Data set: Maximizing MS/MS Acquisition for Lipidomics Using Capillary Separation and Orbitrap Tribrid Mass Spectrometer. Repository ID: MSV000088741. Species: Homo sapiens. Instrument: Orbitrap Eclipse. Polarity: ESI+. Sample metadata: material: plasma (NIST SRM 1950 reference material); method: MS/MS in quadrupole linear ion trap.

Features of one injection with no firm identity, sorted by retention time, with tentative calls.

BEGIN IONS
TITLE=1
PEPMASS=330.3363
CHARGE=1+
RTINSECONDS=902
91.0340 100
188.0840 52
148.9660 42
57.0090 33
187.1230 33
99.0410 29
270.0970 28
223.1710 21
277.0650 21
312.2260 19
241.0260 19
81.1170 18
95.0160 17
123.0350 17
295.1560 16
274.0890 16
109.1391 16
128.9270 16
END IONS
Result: Tentative composition C20H44NO2+.

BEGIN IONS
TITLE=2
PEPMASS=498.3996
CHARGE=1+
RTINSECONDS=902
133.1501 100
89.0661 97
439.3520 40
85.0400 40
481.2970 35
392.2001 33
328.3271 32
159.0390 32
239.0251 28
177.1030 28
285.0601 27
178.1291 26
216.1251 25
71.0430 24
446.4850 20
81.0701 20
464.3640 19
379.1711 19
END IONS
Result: Ion formula C25H56NO8+; adduct and structure open. A better scan would help confirm this. Much of the strong signal is not assigned to this ion.

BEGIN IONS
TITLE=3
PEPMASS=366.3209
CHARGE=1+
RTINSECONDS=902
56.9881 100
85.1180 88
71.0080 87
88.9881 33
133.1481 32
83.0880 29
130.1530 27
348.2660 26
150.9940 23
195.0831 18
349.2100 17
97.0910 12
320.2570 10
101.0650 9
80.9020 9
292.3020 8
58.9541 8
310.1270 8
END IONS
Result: Ion formula C19H44NO5+; adduct and structure open. A better scan would help confirm this. Much of the strong signal is not assigned to this ion.

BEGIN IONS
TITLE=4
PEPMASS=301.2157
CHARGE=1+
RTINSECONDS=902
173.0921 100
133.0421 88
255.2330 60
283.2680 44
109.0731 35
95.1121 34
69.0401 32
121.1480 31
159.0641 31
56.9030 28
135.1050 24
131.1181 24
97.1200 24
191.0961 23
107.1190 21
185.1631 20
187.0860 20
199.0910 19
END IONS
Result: Not annotated.

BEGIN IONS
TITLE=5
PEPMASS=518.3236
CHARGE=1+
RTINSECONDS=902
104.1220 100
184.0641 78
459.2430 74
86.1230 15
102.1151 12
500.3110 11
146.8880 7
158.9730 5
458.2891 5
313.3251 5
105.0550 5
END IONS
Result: Tentative composition C26H49NO7P+. A better scan would help confirm this. Much of the strong signal is not assigned to this ion.

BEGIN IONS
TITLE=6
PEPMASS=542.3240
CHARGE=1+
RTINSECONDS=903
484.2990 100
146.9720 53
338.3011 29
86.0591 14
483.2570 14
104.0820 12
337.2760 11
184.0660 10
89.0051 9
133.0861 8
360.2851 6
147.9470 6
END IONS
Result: Tentative composition C26H50NNaO7P+. A better scan would help confirm this. Confidence 0.71.
Fragment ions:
- 86.0591: C4H8NO+
- 146.9720: C3H2NO4P+•
- 337.2760: C24H35N+•
- 338.3011: C19H41NNaO2+
- 360.2851: C21H39NNaO2+ (C5H11O5P lost)

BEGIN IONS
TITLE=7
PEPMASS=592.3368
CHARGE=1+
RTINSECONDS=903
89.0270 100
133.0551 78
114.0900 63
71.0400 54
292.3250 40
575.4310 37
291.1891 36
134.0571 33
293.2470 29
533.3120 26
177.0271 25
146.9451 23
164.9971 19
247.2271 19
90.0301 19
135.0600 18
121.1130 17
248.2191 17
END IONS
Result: Tentative composition C30H52NNaO7P+. A better scan would help confirm this.

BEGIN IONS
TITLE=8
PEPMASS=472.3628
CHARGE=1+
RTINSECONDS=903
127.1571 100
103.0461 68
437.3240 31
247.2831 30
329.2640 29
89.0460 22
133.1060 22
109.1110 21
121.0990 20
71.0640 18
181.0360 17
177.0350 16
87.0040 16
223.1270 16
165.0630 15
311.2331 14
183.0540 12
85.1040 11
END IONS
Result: Losses from the precursor: H2O + NH3 to 437.3240.
